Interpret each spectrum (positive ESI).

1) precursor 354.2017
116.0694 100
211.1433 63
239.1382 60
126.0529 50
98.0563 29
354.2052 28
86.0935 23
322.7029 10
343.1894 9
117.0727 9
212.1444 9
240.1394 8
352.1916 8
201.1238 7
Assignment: Tentative composition C17H28N3O5+. This scan alone may not settle the call. (p = 0.78). Elutes at 2.9 min.
Peak formulas, by exact mass: m/z 239.1382 C12H19N2O3+ | m/z 211.1433 C11H19N2O2+ | m/z 116.0694 C5H10NO2+

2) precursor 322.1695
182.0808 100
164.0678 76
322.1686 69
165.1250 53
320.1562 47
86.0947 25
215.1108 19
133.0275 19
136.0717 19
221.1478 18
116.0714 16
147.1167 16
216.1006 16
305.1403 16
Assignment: Precursor loses NH3 to 305.1403. Small ions: 147.1167 C11H15+, 86.0947 C5H12N+. Commonly read as 86.0947 (leucine or isoleucine immonium), though other structures fit. No confident formula. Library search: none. Elutes at 2.9 min.

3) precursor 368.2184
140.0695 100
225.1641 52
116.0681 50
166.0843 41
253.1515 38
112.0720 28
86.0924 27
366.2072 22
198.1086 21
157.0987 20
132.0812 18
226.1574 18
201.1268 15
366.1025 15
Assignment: Tentative composition C18H30N3O5+. (p = 0.61). Elutes at 3.0 min.
Chance of each structure for C18H29N3O5 [M+H]+: CCC(C)C(NC(=O)C1CCCN1C(C)=O)C(=O)N1CCCC1C(=O)O (in silico), p=5% | CC(=O)N1CCCC1C(=O)NC(CC(C)C)C(=O)N1CCCC1C(=O)O (in silico), p=5% | none of these, p=90%
Peak formulas, by exact mass: m/z 253.1515 C13H21N2O3+ | m/z 226.1574 C16H20N+ | m/z 225.1641 C17H21+ | m/z 201.1268 C14H17O+ | m/z 198.1086 C5H16N3O5+ | m/z 166.0843 C9H12NO2+ | m/z 140.0695 C7H10NO2+

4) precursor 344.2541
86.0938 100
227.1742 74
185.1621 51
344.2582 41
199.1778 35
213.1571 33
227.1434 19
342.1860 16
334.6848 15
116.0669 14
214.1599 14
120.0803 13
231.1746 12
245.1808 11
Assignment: The ion is C17H34N3O4+. This scan alone may not settle the call. Elutes at 2.9 min.

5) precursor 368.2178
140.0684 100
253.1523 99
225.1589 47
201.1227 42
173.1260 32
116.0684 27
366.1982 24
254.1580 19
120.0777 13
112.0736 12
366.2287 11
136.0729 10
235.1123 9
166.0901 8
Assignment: Ion C18H30N3O5+, likely [M+H]+ of C18H29N3O5; structure open. (p = 0.96). Elutes at 3.0 min.
Chance of each structure for C18H29N3O5 [M+H]+: CCC(C)C(NC(=O)C1CCCN1C(C)=O)C(=O)N1CCCC1C(=O)O (in silico), p=9% | CC(=O)N1CCCC1C(=O)NC(CC(C)C)C(=O)N1CCCC1C(=O)O (in silico), p=8% | none of these, p=83%
Peak formulas, by exact mass: m/z 253.1523 C13H21N2O3+ | m/z 225.1589 C12H21N2O2+ | m/z 201.1227 C9H17N2O3+ | m/z 173.1260 C8H17N2O2+

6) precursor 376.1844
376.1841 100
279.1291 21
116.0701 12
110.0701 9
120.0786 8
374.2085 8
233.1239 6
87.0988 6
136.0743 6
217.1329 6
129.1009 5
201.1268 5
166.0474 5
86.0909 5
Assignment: Tentative composition C19H26N3O5+. This scan alone may not settle the call. Elutes at 2.9 min.

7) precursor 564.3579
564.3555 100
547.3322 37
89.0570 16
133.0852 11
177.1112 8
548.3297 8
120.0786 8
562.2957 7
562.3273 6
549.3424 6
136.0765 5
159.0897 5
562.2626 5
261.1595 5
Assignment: [M+NH4]+ of C24H50O13, probably dodecaethylene glycol, OCCOCCOCCOCCOCCOCCOCCOCCOCCOCCOCCOCCO. Elutes at 3.0 min.

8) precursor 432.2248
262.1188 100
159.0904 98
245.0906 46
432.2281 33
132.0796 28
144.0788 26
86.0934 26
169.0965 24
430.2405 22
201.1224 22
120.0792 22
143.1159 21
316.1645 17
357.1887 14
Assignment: Precursor loses C2H5NO2 to 357.1887. Small ions: 159.0904 C10H11N2+, 132.0796 C9H10N+. Commonly read as 159.0904 (tryptophan immonium), though other structures fit. No confident formula. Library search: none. Elutes at 3.0 min.

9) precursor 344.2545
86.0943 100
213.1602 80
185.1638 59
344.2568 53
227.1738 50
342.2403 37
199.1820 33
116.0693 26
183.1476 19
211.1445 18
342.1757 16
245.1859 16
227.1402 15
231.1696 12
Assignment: Small ions: 116.0693 C5H10NO2+. No confident formula. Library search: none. Elutes at 2.9 min.

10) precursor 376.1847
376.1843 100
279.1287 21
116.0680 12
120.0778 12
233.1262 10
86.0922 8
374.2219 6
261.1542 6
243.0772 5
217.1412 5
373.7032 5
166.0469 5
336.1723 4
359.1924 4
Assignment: Tentative composition C19H26N3O5+. This scan alone may not settle the call. Elutes at 2.9 min.

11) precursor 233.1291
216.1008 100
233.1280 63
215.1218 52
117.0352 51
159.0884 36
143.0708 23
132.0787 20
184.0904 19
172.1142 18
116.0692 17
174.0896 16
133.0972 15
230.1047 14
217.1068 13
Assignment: Ion C13H17N2O2+, likely [M+H]+ of C13H16N2O2; structure open. Elutes at 2.9 min.

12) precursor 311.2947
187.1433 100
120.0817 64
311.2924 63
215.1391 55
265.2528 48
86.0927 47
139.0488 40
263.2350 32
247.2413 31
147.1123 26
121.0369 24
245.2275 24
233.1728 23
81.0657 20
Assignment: Precursor loses C2H6O to 265.2528. No confident formula. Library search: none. Elutes at 3.0 min.

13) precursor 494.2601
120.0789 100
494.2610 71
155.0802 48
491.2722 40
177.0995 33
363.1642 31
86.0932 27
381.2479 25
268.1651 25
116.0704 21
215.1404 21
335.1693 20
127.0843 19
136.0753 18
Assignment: Tentative composition C23H36N5O7+. This scan alone may not settle the call. (p = 0.77). Elutes at 3.0 min.
Peak formulas, by exact mass: m/z 494.2610 C23H36N5O7+ precursor | m/z 381.2479 C19H33N4O4+ | m/z 363.1642 C17H23N4O5+ | m/z 335.1693 C16H23N4O4+ | m/z 155.0802 C7H11N2O2+ | m/z 136.0753 C8H10NO+ | m/z 120.0789 C8H10N+ | m/z 116.0704 C5H10NO2+

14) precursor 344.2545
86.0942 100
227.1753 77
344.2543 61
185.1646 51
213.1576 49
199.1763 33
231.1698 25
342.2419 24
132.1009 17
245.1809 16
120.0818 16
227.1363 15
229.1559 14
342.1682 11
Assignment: Ion C17H34N3O4+, likely [M+H]+ of C17H33N3O4; structure open. This scan alone may not settle the call. (p = 0.75). Elutes at 2.9 min.
Chance of each structure for C17H33N3O4 [M+H]+: Ile-Val-Ile, CCC(C)C(N)C(=O)NC(C(=O)NC(C(=O)O)C(C)CC)C(C)C, p=15% | Leu-Val-Ile, CCC(C)C(NC(=O)C(NC(=O)C(N)CC(C)C)C(C)C)C(=O)O, p=6% | Leu-Val-Leu, CC(C)CC(N)C(=O)NC(C(=O)NC(CC(C)C)C(=O)O)C(C)C, p=4% | Val-Ile-Ile, CCC(C)C(NC(=O)C(NC(=O)C(N)C(C)C)C(C)CC)C(=O)O, p=4% | Ile-Val-Leu, CCC(C)C(N)C(=O)NC(C(=O)NC(CC(C)C)C(=O)O)C(C)C, p=4% | none of these, p=67%
Peak formulas, by exact mass: m/z 344.2543 C17H34N3O4+ precursor | m/z 231.1698 C11H23N2O3+ | m/z 227.1753 C12H23N2O2+ | m/z 227.1363 C11H19N2O3+ | m/z 213.1576 C11H21N2O2+ | m/z 185.1646 C10H21N2O+ | m/z 132.1009 C6H14NO2+

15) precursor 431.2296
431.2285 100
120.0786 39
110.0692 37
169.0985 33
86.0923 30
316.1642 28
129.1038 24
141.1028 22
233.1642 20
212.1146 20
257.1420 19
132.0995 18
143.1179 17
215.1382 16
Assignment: Ion C22H31N4O5+, likely [M+H]+ of C22H30N4O5; structure open. This scan alone may not settle the call. (p = 0.90). Elutes at 2.9 min.
Chance of each structure for C22H30N4O5 [M+H]+: CC(N)C(=O)N1CCCC1C(=O)NC(Cc1ccccc1)C(=O)N1CCCC1C(=O)O (in silico), p=17% | none of these, p=83%
Peak formulas, by exact mass: m/z 431.2285 C22H31N4O5+ precursor | m/z 316.1642 C17H22N3O3+ | m/z 233.1642 C14H21N2O+ | m/z 215.1382 C10H19N2O3+ | m/z 212.1146 C10H16N2O3+• | m/z 143.1179 C7H15N2O+

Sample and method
Source: Mus musculus
MS platform: maXis
Sample metadata: material: feces; antibiotics: none; treatment: high-fat diet; strain: C57Bl/6; time: 11 months; method: reverse phase C18, ESI positive, maXis Impact HD; health: NASH, HCC, no IgA; genotype: Iga knockout; extract: ethanol-water (9:1)
Project: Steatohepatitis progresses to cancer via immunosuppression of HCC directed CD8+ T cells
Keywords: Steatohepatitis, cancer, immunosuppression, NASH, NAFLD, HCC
